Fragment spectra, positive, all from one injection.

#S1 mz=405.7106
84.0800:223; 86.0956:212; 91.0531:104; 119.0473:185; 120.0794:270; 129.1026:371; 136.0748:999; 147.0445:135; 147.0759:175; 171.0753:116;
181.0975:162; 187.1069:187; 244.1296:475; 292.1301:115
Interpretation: Low-mass fragments fit 171.0753 C7H11N2O3+, 147.0759 C5H11N2O3+, 86.0956 C5H12N+, 84.0800 C5H10N+. Commonly read as 86.0956 (leucine or isoleucine immonium), 84.0800 (lysine or pipecolate immonium), though other structures fit. Retention 2.2 min.

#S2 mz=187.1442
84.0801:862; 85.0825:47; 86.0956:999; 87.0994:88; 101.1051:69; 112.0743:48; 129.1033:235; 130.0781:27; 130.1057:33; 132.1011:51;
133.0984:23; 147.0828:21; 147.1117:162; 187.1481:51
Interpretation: C9H19N2O2+; most likely C9H18N2O2 as [M+H]+. No structure assigned. This scan alone may not settle the call. (p = 0.71). Retention 2.2 min.
Peak assignments: 84.0801 = C5H10N+; 86.0956 = C5H12N+; 132.1011 = C6H14NO2+; 147.1117 = C6H15N2O2+

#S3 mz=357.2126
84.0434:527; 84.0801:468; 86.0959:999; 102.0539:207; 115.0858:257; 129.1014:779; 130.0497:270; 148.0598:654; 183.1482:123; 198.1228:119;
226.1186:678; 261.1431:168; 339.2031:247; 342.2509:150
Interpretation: C16H29N4O5+; most likely C16H28N4O5 as [M+H]+. No structure assigned. (p = 0.87). Retention 2.3 min.
Peak assignments: 84.0434 = C4H6NO+; 84.0801 = C5H10N+; 86.0959 = C5H12N+; 102.0539 = C4H8NO2+; 115.0858 = C5H11N2O+; 130.0497 = C5H8NO3+; 148.0598 = C5H10NO4+; 183.1482 = C10H19N2O+; 198.1228 = C9H16N3O2+; 226.1186 = C10H16N3O3+; 261.1431 = C11H21N2O5+; 339.2031 = C16H27N4O4+

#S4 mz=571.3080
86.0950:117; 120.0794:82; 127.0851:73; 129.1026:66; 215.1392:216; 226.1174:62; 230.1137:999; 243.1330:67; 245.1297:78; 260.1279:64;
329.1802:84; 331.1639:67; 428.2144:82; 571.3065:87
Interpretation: Tentatively CCC(C)C(NC(=O)C(N)CCC(=O)O)C(=O)NC(C(=O)N1CCCC1C(=O)NC(CC(N)=O)C(=O)O)C(C)C or a related isomer (C25H42N6O9, [M+H]+). (p = 0.51). Retention 2.2 min.
Peak assignments: 215.1392 = C10H19N2O3+; 226.1174 = C10H16N3O3+; 230.1137 = C9H16N3O4+; 243.1330 = C11H19N2O4+; 260.1279 = C15H18NO3+; 331.1639 = C18H23N2O4+
Ranked candidates for C25H42N6O9 [M+H]+: CCC(C)C(NC(=O)C(N)CCC(=O)O)C(=O)NC(C(=O)N1CCCC1C(=O)NC(CC(N)=O)C(=O)O)C(C)C, p=13%; other, p=87%

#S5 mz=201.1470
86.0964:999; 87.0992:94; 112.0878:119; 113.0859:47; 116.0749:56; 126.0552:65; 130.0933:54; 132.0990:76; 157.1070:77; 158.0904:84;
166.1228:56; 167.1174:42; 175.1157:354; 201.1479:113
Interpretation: Unassigned. Retention 2.3 min.

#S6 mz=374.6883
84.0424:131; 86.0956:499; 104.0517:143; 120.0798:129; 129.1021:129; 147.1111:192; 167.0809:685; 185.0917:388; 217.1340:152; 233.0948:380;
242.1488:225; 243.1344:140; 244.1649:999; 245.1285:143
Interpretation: Low-mass fragments fit 120.0798 C8H10N+, 86.0956 C5H12N+. Commonly read as 86.0956 (leucine or isoleucine immonium), though other structures fit. Retention 2.4 min.

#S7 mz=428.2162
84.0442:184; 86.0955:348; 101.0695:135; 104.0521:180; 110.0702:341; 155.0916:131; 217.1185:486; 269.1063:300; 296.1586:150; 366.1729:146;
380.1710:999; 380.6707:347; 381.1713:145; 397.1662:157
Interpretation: Low-mass fragments fit 155.0916 C6H11N4O+, 110.0702 C5H8N3+, 86.0955 C5H12N+, 84.0442 C4H6NO+. Commonly read as 110.0702 (histidine immonium), 86.0955 (leucine or isoleucine immonium), 84.0442 (glutamate or glutamine fragment), though other structures fit. Retention 2.3 min.

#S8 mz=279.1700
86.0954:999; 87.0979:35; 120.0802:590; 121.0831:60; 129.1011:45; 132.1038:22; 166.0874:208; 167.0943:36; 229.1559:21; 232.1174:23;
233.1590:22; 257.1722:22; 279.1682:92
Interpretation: Tentatively Phenylalanylisoleucine, CCC(C)C(NC(=O)C(N)Cc1ccccc1)C(=O)O or a related isomer (C15H22N2O3, [M+H]+). Class: Carboxylic acids and derivatives. This scan alone may not settle the call. (p = 0.54). Retention 2.5 min.
Peak assignments: 86.0954 = C5H12N+; 120.0802 = C8H10N+; 279.1682 = C15H23N2O3+ precursor

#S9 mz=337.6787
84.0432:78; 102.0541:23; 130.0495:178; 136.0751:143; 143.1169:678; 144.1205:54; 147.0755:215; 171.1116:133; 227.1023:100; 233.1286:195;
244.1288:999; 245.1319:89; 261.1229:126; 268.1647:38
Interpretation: Low-mass fragments fit 130.0495 C5H8NO3+. Retention 2.3 min.

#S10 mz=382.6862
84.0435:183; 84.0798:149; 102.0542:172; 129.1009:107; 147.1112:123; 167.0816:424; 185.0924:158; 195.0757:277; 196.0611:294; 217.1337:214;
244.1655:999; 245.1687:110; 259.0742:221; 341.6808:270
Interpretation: Low-mass fragments fit 102.0542 C4H8NO2+, 84.0798 C5H10N+, 84.0435 C4H6NO+. Commonly read as 84.0435 (glutamate or glutamine fragment), though other structures fit. Retention 2.2 min.

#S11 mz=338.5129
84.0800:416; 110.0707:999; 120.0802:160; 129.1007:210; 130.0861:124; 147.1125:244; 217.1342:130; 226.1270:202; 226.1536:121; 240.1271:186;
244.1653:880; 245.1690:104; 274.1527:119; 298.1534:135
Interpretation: Low-mass fragments fit 130.0861 C6H12NO2+, 120.0802 C8H10N+, 110.0707 C5H8N3+, 84.0800 C5H10N+. Commonly read as 120.0802 (phenylalanine immonium), 110.0707 (histidine immonium), 84.0800 (lysine or pipecolate immonium), though other structures fit. Retention 2.2 min.

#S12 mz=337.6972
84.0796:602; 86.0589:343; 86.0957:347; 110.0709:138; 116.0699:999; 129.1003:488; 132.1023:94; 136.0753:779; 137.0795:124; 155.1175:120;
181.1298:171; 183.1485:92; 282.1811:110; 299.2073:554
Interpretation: Low-mass fragments fit 136.0753 C8H10NO+, 132.1023 C6H14NO2+, 116.0699 C5H10NO2+, 110.0709 C5H8N3+, 86.0957 C5H12N+. Commonly read as 136.0753 (tyrosine immonium), 86.0957 (leucine or isoleucine immonium), though other structures fit. Retention 2.3 min.

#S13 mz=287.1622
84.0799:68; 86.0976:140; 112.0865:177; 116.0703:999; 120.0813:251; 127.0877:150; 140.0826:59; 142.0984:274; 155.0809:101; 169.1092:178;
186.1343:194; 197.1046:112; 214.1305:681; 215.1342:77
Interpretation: Low-mass fragments fit 112.0865 C5H10N3+, 84.0799 C5H10N+. Retention 2.3 min.

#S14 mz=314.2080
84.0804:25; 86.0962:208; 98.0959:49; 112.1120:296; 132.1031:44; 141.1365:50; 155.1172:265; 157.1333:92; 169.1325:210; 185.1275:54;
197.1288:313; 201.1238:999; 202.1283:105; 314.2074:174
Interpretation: Ion formula C15H28N3O4+; adduct and structure open. Class: Carboxylic acids and derivatives. This scan alone may not settle the call. (p = 0.97). Retention 2.4 min.
Peak assignments: 86.0962 = C5H12N+; 98.0959 = C6H12N+; 112.1120 = C7H14N+; 155.1172 = C8H15N2O+; 157.1333 = C8H17N2O+; 169.1325 = C9H17N2O+; 185.1275 = C9H17N2O2+; 197.1288 = C10H17N2O2+; 314.2074 = C15H28N3O4+ precursor

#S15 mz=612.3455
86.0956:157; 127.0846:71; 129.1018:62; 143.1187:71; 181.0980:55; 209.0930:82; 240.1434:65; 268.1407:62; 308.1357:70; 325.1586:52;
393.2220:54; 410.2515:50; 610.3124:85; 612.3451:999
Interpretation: C26H46N9O8+; most likely C26H45N9O8 as [M+H]+. No structure assigned. This scan alone may not settle the call. (p = 0.89). Retention 2.3 min.
Peak assignments: 86.0956 = C5H12N+; 240.1434 = C9H22NO6+; 612.3451 = C26H46N9O8+ precursor

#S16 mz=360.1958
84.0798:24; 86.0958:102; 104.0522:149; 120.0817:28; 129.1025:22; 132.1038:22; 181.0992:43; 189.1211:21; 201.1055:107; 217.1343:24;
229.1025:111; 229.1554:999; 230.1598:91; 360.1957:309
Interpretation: Best ion formula, uncertain: C16H30N3O4S+. This scan alone may not settle the call. Retention 2.4 min.

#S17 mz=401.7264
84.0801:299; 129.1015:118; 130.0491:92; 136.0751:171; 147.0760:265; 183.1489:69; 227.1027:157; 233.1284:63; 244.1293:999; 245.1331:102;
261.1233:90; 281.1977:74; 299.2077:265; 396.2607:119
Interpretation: Low-mass fragments fit 147.0760 C5H11N2O3+, 130.0491 C5H8NO3+, 84.0801 C5H10N+. Commonly read as 84.0801 (lysine or pipecolate immonium), though other structures fit. Retention 2.2 min.

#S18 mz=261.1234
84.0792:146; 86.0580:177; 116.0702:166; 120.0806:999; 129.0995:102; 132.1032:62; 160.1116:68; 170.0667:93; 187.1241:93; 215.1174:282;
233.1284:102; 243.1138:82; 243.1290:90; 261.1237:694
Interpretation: C14H17N2O3+; most likely C14H16N2O3 as [M+H]+. No structure assigned. This scan alone may not settle the call. (p = 0.75). Retention 2.3 min.
Peak assignments: 116.0702 = C5H10NO2+; 120.0806 = C8H10N+; 160.1116 = C11H14N+; 215.1174 = C13H15N2O+; 233.1284 = C13H17N2O2+; 261.1237 = C14H17N2O3+ precursor

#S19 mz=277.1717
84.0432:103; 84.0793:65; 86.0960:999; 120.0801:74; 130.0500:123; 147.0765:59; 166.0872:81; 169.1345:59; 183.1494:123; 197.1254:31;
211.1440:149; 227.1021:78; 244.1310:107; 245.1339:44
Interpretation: Low-mass fragments fit 120.0801 C8H10N+, 86.0960 C5H12N+. Commonly read as 86.0960 (leucine or isoleucine immonium), though other structures fit. Retention 2.4 min.

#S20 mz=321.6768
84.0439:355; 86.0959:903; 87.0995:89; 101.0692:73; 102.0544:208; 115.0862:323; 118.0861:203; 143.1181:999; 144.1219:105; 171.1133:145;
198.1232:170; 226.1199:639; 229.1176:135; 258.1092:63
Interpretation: Low-mass fragments fit 118.0861 C5H12NO2+, 115.0862 C5H11N2O+, 102.0544 C4H8NO2+, 86.0959 C5H12N+, 84.0439 C4H6NO+. Commonly read as 86.0959 (leucine or isoleucine immonium), 84.0439 (glutamate or glutamine fragment), though other structures fit. Retention 2.4 min.

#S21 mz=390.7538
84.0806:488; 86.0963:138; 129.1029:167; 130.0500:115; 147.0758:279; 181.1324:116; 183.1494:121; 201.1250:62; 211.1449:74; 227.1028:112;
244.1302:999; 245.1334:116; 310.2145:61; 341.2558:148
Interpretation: Low-mass fragments fit 147.0758 C5H11N2O3+, 130.0500 C5H8NO3+, 86.0963 C5H12N+, 84.0806 C5H10N+. Commonly read as 84.0806 (lysine or pipecolate immonium), though other structures fit. Retention 2.4 min.

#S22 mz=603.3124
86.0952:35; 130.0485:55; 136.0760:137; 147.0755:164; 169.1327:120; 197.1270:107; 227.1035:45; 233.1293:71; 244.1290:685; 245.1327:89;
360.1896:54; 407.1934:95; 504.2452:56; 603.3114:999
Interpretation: Likely CC(C)C(N)C(=O)N1CCCC1C(=O)NC(Cc1ccc(O)cc1)C(=O)N1CCCC1C(=O)NC(CCC(N)=O)C(=O)O or a close isomer (C29H42N6O8, [M+H]+). Class: Polypeptides. (p = 0.78). Retention 2.3 min.
Peak assignments: 86.0952 = C5H12N+; 136.0760 = C8H10NO+; 147.0755 = C5H11N2O3+; 169.1327 = C9H17N2O+; 197.1270 = C10H17N2O2+; 227.1035 = C11H11N6+; 244.1290 = C10H18N3O4+; 360.1896 = C19H26N3O4+; 603.3114 = C29H43N6O8+ precursor
Ranked candidates for C29H42N6O8 [M+H]+: CC(C)C(N)C(=O)N1CCCC1C(=O)NC(Cc1ccc(O)cc1)C(=O)N1CCCC1C(=O)NC(CCC(N)=O)C(=O)O, p=78%; other, p=22%

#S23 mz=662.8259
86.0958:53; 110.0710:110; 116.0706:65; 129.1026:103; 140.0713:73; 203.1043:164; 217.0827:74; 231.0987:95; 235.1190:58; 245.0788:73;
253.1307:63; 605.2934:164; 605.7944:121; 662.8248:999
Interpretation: Low-mass fragments fit 116.0706 C5H10NO2+, 110.0710 C5H8N3+, 86.0958 C5H12N+. Commonly read as 110.0710 (histidine immonium), 86.0958 (leucine or isoleucine immonium), though other structures fit. Retention 2.3 min.

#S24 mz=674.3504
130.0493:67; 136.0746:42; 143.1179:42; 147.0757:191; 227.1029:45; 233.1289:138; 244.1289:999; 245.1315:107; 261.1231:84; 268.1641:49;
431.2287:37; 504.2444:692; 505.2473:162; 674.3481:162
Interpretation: Tentatively CC(N)C(=O)NC(C(=O)N1CCCC1C(=O)NC(Cc1ccc(O)cc1)C(=O)N1CCCC1C(=O)NC(CCC(N)=O)C(=O)O)C(C)C or a related isomer (C32H47N7O9, [M+H]+). (p = 0.51). Retention 2.3 min.
Peak assignments: 130.0493 = C5H8NO3+; 136.0746 = C8H10NO+; 143.1179 = C7H15N2O+; 147.0757 = C5H11N2O3+; 233.1289 = C13H17N2O2+; 261.1231 = C14H17N2O3+; 268.1641 = C13H22N3O3+; 504.2444 = C24H34N5O7+
Ranked candidates for C32H47N7O9 [M+H]+: CC(N)C(=O)NC(C(=O)N1CCCC1C(=O)NC(Cc1ccc(O)cc1)C(=O)N1CCCC1C(=O)NC(CCC(N)=O)C(=O)O)C(C)C, p=51%; other, p=49%

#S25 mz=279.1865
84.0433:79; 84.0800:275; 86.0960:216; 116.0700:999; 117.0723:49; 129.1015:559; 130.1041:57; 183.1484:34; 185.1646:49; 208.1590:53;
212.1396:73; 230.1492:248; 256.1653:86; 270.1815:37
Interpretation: Best ion formula, uncertain: C19H23N2+. This scan alone may not settle the call. Much of the strong signal is not assigned to this ion. Retention 2.2 min.

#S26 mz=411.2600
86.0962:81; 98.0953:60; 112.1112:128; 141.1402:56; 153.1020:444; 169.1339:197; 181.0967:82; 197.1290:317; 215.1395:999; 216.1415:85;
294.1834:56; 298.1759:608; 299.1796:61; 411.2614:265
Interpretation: C20H35N4O5+; most likely C20H34N4O5 as [M+H]+. No structure assigned. This scan alone may not settle the call. (p = 0.88). Retention 2.4 min.
Peak assignments: 86.0962 = C5H12N+; 98.0953 = C6H12N+; 112.1112 = C7H14N+; 153.1020 = C8H13N2O+; 169.1339 = C9H17N2O+; 181.0967 = C9H13N2O2+; 298.1759 = C14H24N3O4+; 411.2614 = C20H35N4O5+ precursor

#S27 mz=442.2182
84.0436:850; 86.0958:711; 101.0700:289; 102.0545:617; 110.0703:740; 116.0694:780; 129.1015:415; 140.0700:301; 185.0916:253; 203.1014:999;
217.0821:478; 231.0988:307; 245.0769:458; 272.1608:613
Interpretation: Low-mass fragments fit 110.0703 C5H8N3+, 102.0545 C4H8NO2+, 101.0700 C4H9N2O+, 86.0958 C5H12N+, 84.0436 C4H6NO+. Commonly read as 110.0703 (histidine immonium), 86.0958 (leucine or isoleucine immonium), 84.0436 (glutamate or glutamine fragment), though other structures fit. Retention 2.3 min.

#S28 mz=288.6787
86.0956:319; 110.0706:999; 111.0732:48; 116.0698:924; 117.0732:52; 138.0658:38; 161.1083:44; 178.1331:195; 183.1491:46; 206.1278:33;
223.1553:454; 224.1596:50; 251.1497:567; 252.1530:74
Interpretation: Low-mass fragments fit 86.0956 C5H12N+. Commonly read as 86.0956 (leucine or isoleucine immonium), though other structures fit. Retention 2.5 min.

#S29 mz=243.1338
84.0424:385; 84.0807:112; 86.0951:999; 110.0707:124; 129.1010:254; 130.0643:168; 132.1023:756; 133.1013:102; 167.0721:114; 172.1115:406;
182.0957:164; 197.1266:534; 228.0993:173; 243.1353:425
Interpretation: C11H19N2O4+; most likely C11H18N2O4 as [M+H]+. No structure assigned. Retention 2.3 min.

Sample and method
MS platform: maXis
Run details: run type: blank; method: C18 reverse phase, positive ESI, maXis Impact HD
Data set: HMP cultures full set
Accession: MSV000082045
